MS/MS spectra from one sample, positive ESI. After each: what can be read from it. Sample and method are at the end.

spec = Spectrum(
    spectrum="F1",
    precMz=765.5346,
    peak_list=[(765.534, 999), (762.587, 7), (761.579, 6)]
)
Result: Ion formula probably C38H78NaO13+. This ion alone may not settle the call. Retention 421 s.

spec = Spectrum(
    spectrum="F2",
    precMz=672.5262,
    peak_list=[(672.525, 999, "C34H74NO11+ precursor"), (89.059, 175, "C4H9O2+"), (133.086, 175, "C6H13O3+"), (655.500, 166, "C34H71O11+"), (611.476, 134, "C32H67O10+"), (656.503, 89), (177.111, 79), (85.101, 42, "C6H13+"), (612.476, 34), (221.139, 31, "C10H21O5+")]
)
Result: Ion formula probably C34H74NO11+. A better scan would help confirm this. Retention 422 s.
Structure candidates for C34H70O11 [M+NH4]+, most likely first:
- CCCCCCCCCCCCCCOCCOCCOCCOCCOCCOCCOCCOCCOCCOCCO, p=15%
- none of these, p=85%

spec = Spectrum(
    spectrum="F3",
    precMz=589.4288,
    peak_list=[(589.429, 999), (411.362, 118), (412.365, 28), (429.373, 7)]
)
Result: Ion formula probably C30H62NaO9+. This ion alone may not settle the call. Retention 423 s.

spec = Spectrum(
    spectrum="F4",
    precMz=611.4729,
    peak_list=[(611.473, 999, "C32H67O10+ precursor"), (133.086, 583, "C6H13O3+"), (89.060, 560, "C4H9O2+"), (177.112, 430, "C8H17O4+"), (285.280, 273, "C18H37O2+"), (415.252, 206), (221.137, 178), (329.306, 170, "C20H41O3+"), (117.092, 88, "C6H13O2+"), (197.226, 87, "C14H29+")]
)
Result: Likely CCCCCCCCCCCCCCOCCOCCOCCOCCOCCOCCOCCOCCOCCO or a close isomer (C32H66O10, [M+H]+). Class: Organooxygen compounds. Retention 424 s.
Structure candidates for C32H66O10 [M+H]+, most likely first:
- CCCCCCCCCCCCCCOCCOCCOCCOCCOCCOCCOCCOCCOCCO, p=72%
- none of these, p=28%

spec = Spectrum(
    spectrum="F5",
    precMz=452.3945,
    peak_list=[(435.369, 999, "C24H51O6+"), (436.371, 240), (133.085, 133), (89.059, 116), (239.150, 106, "C10H23O6+"), (391.340, 96, "C22H47O5+"), (452.394, 93, "C24H54NO6+ precursor"), (285.278, 58), (177.114, 42), (85.103, 41)]
)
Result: Ion formula probably C24H54NO6+. A better scan would help confirm this. Retention 430 s.
Structure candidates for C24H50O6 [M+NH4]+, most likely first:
- CCCCCCCCCCCCCCOCCOCCOCCOCCOCCO, p=25%
- none of these, p=75%

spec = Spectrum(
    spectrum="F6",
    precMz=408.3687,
    peak_list=[(391.342, 999, "C22H47O5+"), (195.124, 196), (89.060, 186), (347.314, 175), (392.344, 171), (133.086, 122), (151.099, 81), (113.133, 38), (285.281, 38), (85.100, 34)]
)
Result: Tentatively 2-[2-[2-(2-tetradecoxyethoxy)ethoxy]ethoxy]ethanol, CCCCCCCCCCCCCCOCCOCCOCCOCCO or a related isomer (C22H46O5, [M+NH4]+). Class: Organooxygen compounds. Retention 431 s.
Structure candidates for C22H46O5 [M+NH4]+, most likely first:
- 2-[2-[2-(2-tetradecoxyethoxy)ethoxy]ethoxy]ethanol, CCCCCCCCCCCCCCOCCOCCOCCOCCO, p=61%
- none of these, p=39%

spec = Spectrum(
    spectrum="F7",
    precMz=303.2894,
    peak_list=[(107.070, 999, "C4H11O3+"), (89.060, 564), (85.101, 195, "C6H13+"), (108.074, 88), (113.133, 67, "C8H17+"), (99.116, 58, "C7H15+"), (141.163, 40), (155.175, 32), (303.290, 31, "C18H39O3+ precursor")]
)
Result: Tentatively 2-(2-tetradecoxyethoxy)ethanol, CCCCCCCCCCCCCCOCCOCCO or a related isomer (C18H38O3, [M+H]+). Retention 431 s.
Structure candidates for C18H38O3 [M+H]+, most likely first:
- 2-(2-tetradecoxyethoxy)ethanol, CCCCCCCCCCCCCCOCCOCCO, p=52%
- none of these, p=48%

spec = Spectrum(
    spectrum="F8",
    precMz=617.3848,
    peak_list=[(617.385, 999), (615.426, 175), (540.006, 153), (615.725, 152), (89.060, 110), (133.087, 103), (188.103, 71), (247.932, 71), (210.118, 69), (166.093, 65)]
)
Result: By mass alone: 133.087 C6H13O3+, 89.060 C4H9O2+. Possible markers: 133.087 (polyethylene glycol unit), 89.060 (polyethylene glycol unit). No formula scored well. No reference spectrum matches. Retention 433 s.

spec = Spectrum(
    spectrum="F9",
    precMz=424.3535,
    peak_list=[(424.355, 999, "C24H46N3O3+ precursor"), (158.092, 831, "C6H12N3O2+"), (130.098, 248, "C5H12N3O+"), (113.072, 224, "C5H9N2O+"), (141.066, 224, "C6H9N2O2+"), (310.309, 43), (396.363, 41), (159.085, 36), (142.065, 35, "C10H8N+"), (397.356, 27)]
)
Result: Composition C24H46N3O3+; not identified further. A better scan would help confirm this. Retention 433 s.

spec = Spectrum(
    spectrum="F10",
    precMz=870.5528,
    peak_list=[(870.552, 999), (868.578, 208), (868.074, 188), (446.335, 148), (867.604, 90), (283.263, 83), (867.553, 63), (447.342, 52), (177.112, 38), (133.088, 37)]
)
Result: No formula scored well. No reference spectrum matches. Retention 434 s.

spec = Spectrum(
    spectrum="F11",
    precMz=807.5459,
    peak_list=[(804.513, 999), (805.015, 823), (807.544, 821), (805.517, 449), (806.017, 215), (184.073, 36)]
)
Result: Ion formula probably C40H80NaO14+. This ion alone may not settle the call. Retention 436 s.

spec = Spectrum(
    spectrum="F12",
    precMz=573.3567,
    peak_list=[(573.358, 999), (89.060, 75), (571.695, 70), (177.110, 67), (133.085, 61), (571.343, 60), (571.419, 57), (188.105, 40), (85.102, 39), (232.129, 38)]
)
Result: By mass alone: 89.060 C4H9O2+. Possible markers: 89.060 (polyethylene glycol unit). No formula scored well. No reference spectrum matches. Retention 436 s.

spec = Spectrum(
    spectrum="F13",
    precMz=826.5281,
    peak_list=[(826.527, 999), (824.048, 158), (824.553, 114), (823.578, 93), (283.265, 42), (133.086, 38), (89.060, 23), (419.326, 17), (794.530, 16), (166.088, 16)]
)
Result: By mass alone: 133.086 C6H13O3+, 89.060 C4H9O2+. Possible markers: 133.086 (polyethylene glycol unit). No formula scored well. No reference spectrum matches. Retention 437 s.

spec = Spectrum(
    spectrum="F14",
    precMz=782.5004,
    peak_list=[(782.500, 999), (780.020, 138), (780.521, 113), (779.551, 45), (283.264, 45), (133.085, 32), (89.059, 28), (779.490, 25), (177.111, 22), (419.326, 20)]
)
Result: By mass alone: 89.059 C4H9O2+. Possible markers: 89.059 (polyethylene glycol unit). No formula scored well. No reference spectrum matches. Retention 437 s.

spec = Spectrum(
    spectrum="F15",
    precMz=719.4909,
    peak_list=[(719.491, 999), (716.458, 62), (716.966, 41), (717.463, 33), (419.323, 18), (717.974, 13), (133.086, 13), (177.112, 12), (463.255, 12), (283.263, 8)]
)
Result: Ion formula probably C36H72NaO12+. Retention 438 s.

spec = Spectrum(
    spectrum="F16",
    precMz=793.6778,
    peak_list=[(397.342, 999, "C23H45N2O3+"), (131.082, 416, "C5H11N2O2+"), (398.345, 288), (114.055, 107, "C5H8NO2+"), (399.349, 39)]
)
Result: Ion formula probably C46H89N4O6+. This ion alone may not settle the call. Retention 439 s.

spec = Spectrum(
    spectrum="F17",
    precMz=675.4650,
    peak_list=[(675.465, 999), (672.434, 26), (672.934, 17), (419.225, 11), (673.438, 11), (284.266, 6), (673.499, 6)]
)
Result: Ion formula probably C34H68NaO11+. Retention 439 s.

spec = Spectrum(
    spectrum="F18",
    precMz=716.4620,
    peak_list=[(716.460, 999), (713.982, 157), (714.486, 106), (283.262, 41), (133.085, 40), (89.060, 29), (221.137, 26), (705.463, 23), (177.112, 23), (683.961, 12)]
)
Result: Ion formula probably C34H70NO12S+. A better scan would help confirm this. Retention 441 s.

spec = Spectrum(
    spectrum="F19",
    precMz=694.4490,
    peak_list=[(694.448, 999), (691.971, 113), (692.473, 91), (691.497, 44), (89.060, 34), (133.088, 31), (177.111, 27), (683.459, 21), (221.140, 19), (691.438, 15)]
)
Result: By mass alone: 89.060 C4H9O2+. Possible markers: 89.060 (polyethylene glycol unit). No formula scored well. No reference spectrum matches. Retention 442 s.

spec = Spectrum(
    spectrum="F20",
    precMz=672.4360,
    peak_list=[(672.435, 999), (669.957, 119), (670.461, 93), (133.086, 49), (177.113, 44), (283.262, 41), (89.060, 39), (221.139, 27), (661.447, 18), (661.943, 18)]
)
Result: By mass alone: 133.086 C6H13O3+, 89.060 C4H9O2+. Possible markers: 133.086 (polyethylene glycol unit), 89.060 (polyethylene glycol unit). No formula scored well. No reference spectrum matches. Retention 443 s.

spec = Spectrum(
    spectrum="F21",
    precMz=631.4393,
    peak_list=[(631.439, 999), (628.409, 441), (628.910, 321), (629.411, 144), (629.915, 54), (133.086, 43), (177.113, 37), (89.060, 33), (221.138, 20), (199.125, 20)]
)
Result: Ion formula probably C32H64NaO10+. Retention 443 s.

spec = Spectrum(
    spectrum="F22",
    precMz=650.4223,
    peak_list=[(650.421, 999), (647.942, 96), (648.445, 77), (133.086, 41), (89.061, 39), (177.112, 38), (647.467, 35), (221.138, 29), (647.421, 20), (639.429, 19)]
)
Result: No formula scored well. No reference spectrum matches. Retention 444 s.

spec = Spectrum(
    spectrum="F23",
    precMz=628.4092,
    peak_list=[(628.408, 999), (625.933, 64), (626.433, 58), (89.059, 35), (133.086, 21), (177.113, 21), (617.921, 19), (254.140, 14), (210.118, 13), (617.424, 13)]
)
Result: Ion formula probably C30H62NO10S+. A better scan would help confirm this. Retention 446 s.

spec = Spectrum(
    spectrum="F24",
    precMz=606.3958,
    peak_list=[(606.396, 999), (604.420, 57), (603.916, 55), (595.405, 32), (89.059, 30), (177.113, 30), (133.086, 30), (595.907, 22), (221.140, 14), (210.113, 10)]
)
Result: By mass alone: 133.086 C6H13O3+, 89.059 C4H9O2+. Possible markers: 133.086 (polyethylene glycol unit), 89.059 (polyethylene glycol unit). No formula scored well. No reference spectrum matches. Retention 447 s.

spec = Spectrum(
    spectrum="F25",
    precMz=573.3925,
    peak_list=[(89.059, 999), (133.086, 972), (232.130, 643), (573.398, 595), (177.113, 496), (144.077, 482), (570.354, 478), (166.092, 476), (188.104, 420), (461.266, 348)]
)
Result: By mass alone: 133.086 C6H13O3+, 89.059 C4H9O2+. Possible markers: 133.086 (polyethylene glycol unit), 89.059 (polyethylene glycol unit). No formula scored well. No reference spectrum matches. Retention 447 s.

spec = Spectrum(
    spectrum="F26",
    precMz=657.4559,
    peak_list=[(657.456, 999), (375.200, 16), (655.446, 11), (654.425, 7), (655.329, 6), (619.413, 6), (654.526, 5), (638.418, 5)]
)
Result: Ion formula probably C34H66NaO10+. A better scan would help confirm this. Retention 448 s.

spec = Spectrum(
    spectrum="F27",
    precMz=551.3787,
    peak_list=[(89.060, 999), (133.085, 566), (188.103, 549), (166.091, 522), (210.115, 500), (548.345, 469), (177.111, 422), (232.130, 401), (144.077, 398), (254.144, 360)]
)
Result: By mass alone: 144.077 C5H10N3O2+, 89.060 C4H9O2+. Possible markers: 89.060 (polyethylene glycol unit). No formula scored well. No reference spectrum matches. Retention 448 s.

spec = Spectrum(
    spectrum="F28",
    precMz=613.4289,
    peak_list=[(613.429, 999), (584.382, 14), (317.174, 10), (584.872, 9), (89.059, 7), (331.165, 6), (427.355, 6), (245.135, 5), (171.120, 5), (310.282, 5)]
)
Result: Ion formula probably C32H62NaO9+. A better scan would help confirm this. Retention 449 s.

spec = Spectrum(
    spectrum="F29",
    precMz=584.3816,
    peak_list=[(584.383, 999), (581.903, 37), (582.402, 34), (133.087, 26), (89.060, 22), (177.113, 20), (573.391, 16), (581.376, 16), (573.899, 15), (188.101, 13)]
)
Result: By mass alone: 89.060 C4H9O2+. Possible markers: 89.060 (polyethylene glycol unit). No formula scored well. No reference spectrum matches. Retention 449 s.

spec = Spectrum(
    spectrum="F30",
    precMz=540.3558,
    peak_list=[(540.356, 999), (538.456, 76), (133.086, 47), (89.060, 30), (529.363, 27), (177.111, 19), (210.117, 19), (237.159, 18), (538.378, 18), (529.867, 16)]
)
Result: By mass alone: 133.086 C6H13O3+, 89.060 C4H9O2+. Possible markers: 133.086 (polyethylene glycol unit), 89.060 (polyethylene glycol unit). No formula scored well. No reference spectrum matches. Retention 451 s.
